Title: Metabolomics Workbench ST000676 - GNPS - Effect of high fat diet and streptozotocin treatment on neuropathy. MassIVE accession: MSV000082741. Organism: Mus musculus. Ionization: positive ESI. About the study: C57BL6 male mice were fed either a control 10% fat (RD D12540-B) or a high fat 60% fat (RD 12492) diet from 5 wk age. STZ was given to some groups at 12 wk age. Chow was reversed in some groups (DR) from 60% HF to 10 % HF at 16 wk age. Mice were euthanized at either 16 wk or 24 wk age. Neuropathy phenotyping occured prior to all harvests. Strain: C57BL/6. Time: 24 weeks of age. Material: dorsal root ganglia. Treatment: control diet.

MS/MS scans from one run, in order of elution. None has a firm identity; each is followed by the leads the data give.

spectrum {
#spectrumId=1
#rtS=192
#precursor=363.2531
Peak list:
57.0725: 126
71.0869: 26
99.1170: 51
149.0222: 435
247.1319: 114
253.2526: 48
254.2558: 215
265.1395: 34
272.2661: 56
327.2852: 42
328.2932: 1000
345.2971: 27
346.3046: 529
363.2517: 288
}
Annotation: Best ion formula, uncertain: C22H35O4+. Some main peaks are unassigned, so the spectrum may be mixed.

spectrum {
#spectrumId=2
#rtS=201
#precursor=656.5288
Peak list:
133.0881: 27
270.3162: 1000 C18H40N+
271.3179: 757
639.3315: 100
639.3459: 43
639.4253: 32
639.4942: 61
639.5222: 85
656.5258: 847 precursor
}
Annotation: Best ion formula, uncertain: C34H74NO10+. A better scan would help confirm this.

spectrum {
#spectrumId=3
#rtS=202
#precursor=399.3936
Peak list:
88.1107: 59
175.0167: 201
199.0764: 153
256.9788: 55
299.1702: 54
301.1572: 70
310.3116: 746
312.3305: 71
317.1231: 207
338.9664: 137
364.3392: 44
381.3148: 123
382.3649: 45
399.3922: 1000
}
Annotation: Best ion formula, uncertain: C24H51N2O2+.

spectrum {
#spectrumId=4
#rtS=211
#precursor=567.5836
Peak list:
270.3155: 248 C18H40N+
284.2959: 181 C18H38NO+
298.3095: 1000 C19H40NO+
}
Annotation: Best ion formula, uncertain: C36H75N2O2+.

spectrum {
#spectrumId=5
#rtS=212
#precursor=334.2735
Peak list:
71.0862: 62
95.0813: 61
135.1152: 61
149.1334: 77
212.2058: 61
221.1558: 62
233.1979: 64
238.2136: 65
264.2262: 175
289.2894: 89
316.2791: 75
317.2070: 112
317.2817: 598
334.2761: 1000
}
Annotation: Best ion formula, uncertain: C21H36NO2+.

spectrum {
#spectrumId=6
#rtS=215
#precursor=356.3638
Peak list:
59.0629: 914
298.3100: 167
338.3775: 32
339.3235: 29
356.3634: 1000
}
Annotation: Best ion formula, uncertain: C21H46N3O+. Another ion of the same compound would help confirm this.

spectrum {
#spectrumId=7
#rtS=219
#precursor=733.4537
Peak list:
151.0758: 125 C9H11O2+
184.0707: 122 C7H10N3O3+
191.1438: 267 C13H19O+
207.1359: 152 C11H17N3O+•
298.3173: 42
436.3516: 42 C25H46N3O3+
508.2659: 76 C30H38NO6+
635.5533: 41
642.3674: 72 C39H50N2O6+•
698.3970: 139
698.4226: 225
716.4191: 584
716.4524: 138 C42H60N4O6+•
733.4496: 1000 precursor
}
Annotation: Best ion formula, uncertain: C42H61N4O7+.

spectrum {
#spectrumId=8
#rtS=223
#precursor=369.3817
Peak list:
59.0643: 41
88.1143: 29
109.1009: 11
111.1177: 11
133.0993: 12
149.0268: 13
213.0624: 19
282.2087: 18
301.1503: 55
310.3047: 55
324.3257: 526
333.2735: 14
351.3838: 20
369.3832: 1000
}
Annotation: Precursor loses C2H7N to 324.3257. Candidate ion formulas, none certain: C23H49N2O+ (score 0.09, explains 39%). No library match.

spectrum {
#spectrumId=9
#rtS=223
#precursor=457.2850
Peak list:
289.0995: 97 C16H18O3P+
345.1623: 286 C20H26O3P+
401.2249: 1000 C24H34O3P+ loss of C4H8
457.2870: 958 precursor
}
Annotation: C28H42O3P+; most likely C28H41O3P as [M+H]+. No structure assigned.
Candidates for C28H41O3P [M+H]+, with the chance of each: CC(C)(C)c1cc(C(C)(C)C)c2op(O)oc3c(C(C)(C)C)cc(C(C)(C)C)cc3c2c1, p=27%; not listed, p=73%

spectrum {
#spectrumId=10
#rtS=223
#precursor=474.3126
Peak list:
289.0974: 52 C16H18O3P+
306.1284: 26
345.1620: 164 C20H26O3P+
362.1895: 67 C20H29NO3P+
401.2253: 704 C24H34O3P+ loss of C4H11N
418.2531: 39
457.2885: 1000 C28H42O3P+ loss of NH3
474.3132: 186 precursor
}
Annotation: Best ion formula, uncertain: C28H45NO3P+. Another ion of the same compound would help confirm this.

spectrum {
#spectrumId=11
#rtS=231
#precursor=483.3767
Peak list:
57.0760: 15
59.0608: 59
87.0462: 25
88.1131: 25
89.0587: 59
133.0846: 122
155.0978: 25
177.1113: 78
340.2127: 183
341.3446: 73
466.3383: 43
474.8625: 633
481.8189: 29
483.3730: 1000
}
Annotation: Low-mass fragments fit 89.0587 C4H9O2+, 59.0608 C2H7N2+. No formula scored well. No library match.

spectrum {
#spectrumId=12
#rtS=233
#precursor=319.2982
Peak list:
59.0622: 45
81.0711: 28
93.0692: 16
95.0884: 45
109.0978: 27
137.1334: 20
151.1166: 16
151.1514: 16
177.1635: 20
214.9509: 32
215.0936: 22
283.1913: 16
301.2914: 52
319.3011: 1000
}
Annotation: Best ion formula, uncertain: C22H39O+.

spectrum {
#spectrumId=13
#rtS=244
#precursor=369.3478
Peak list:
88.1113: 75 C5H14N+
105.0689: 62 C8H9+
135.1175: 70 C10H15+
147.1172: 116 C11H15+
161.1342: 103
203.1789: 57
271.2432: 62
284.3322: 60 C19H42N+ loss of C3H3NO2
285.3333: 63
287.2708: 94 C16H35N2O2+ loss of C6H10
301.1400: 69
324.3251: 1000 C21H42NO+ loss of CH3NO
351.3431: 59
351.3820: 151
}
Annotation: Best ion formula, uncertain: C22H45N2O2+.

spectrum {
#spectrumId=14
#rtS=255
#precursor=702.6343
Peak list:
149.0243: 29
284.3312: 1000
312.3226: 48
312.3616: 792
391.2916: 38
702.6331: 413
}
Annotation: Candidate ion formulas, none certain: C45H84NO4+ (score 0.25, explains 70%). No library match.

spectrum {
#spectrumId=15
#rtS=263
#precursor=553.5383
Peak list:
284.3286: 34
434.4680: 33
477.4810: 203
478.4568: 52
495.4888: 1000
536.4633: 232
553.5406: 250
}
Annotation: Candidate ion formulas, none certain: C39H69O+ (score 0.20, explains 36%). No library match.

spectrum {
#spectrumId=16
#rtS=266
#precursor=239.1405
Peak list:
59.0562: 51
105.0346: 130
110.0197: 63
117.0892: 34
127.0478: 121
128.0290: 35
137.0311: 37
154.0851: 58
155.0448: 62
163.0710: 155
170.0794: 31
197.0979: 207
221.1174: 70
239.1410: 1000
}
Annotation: Low-mass fragments fit 155.0448 C6H7N2O3+. No formula scored well. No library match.

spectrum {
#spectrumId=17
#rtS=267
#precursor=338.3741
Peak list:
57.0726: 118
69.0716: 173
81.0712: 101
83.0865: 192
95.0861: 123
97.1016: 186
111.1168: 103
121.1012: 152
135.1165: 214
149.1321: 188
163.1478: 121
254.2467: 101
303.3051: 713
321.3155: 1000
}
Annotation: Low-mass fragments fit 135.1165 C10H15+, 121.1012 C9H13+, 111.1168 C8H15+, 97.1016 C7H13+, 95.0861 C7H11+, 83.0865 C6H11+. No formula scored well. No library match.

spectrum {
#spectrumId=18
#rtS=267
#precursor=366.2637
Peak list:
88.1132: 1000 C5H14N+
279.0947: 38
348.3258: 48
366.2644: 329 precursor
}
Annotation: Best ion formula, uncertain: C21H36NO4+.

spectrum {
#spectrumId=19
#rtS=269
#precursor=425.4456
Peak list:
88.0772: 26
88.1129: 1000 C5H14N+
338.3444: 59 C22H44NO+ loss of C5H13N
348.3258: 84
350.3380: 33
366.3317: 28
367.3708: 20
407.4466: 36
408.3770: 31
425.4453: 497 precursor
}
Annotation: Best ion formula, uncertain: C27H57N2O+. A better scan would help confirm this.

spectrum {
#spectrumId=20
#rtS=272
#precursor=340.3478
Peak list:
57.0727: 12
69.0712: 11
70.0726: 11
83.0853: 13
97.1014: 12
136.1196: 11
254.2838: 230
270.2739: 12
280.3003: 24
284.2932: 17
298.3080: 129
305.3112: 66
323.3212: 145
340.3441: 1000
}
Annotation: Precursor loses NH3 to 323.3212, H2O + NH3 to 305.3112. Low-mass fragments fit 97.1014 C7H13+, 83.0853 C6H11+. No formula scored well. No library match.

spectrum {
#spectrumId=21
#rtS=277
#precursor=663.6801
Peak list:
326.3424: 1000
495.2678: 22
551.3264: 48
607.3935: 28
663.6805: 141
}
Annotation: Candidate ion formulas, none certain: C43H87N2O2+ (score 0.08, explains 53%). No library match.

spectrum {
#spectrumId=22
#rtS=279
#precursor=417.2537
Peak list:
149.0215: 22
155.0245: 22
249.0692: 356 C13H14O3P+
305.1295: 405 C17H22O3P+
361.1940: 1000 C21H30O3P+ loss of C4H8
382.3031: 28
400.3524: 54
417.2552: 917 precursor
}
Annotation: C25H38O3P+; most likely C25H37O3P as [M+H]+. No structure assigned. Class: Benzene and substituted derivatives.
Candidates for C25H37O3P [M+H]+, with the chance of each: CC(C)(C)c1ccc(OP(C)(=O)Oc2ccc(C(C)(C)C)cc2C(C)(C)C)cc1 (in silico), p=8%; Cc1ccc(OP(O)Oc2ccc(C(C)(C)C)cc2C(C)(C)C)c(C(C)(C)C)c1, p=5%; Cc1cc(C(C)(C)C)ccc1OP(O)Oc1ccc(C(C)(C)C)cc1C(C)(C)C, p=4%; not listed, p=83%

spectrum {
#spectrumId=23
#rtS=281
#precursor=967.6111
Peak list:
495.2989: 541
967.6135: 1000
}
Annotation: Best ion formula, uncertain: C58H90NaO6P2+. Class: Benzene and substituted derivatives. Another ion of the same compound would help confirm this.

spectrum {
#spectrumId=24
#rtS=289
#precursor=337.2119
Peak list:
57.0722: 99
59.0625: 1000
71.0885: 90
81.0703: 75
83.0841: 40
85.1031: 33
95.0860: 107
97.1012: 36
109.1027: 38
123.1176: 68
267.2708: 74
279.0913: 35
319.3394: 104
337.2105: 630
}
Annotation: Low-mass fragments fit 123.1176 C9H15+, 95.0860 C7H11+, 81.0703 C6H9+. No formula scored well. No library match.

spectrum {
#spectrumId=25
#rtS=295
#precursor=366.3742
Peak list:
88.1130: 1000 C5H14N+
279.0908: 30
284.2961: 30
366.3715: 367 precursor
}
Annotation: Best ion formula, uncertain: C24H48NO+. A better scan would help confirm this.
Candidates for C24H47NO [M+H]+, with the chance of each: N-pentylnonadec-9-enamide, CCCCCCCCCC=CCCCCCCCC(=O)NCCCCC, p=11%; not listed, p=89%

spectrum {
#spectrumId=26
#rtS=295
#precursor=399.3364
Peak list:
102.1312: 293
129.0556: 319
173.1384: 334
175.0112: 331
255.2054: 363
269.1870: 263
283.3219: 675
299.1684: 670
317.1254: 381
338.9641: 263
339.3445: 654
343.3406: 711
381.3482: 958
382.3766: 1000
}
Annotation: No formula scored well. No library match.

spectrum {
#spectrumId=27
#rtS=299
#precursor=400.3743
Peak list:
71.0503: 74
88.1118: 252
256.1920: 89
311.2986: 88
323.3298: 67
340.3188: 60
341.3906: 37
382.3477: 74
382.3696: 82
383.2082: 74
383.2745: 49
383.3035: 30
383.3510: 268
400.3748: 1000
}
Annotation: Low-mass fragments fit 88.1118 C5H14N+, 71.0503 C4H7O+. No formula scored well. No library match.

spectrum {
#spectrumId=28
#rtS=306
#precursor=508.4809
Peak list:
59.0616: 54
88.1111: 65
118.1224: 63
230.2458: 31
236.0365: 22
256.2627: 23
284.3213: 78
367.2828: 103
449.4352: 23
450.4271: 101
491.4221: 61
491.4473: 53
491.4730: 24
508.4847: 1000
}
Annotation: Low-mass fragments fit 118.1224 C6H16NO+, 88.1111 C5H14N+, 59.0616 C2H7N2+. No formula scored well. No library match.

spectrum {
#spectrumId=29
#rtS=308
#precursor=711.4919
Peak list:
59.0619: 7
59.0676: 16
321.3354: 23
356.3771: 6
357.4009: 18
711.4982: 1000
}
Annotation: Best ion formula, uncertain: C38H73NaO8P+. Another ion of the same compound would help confirm this.
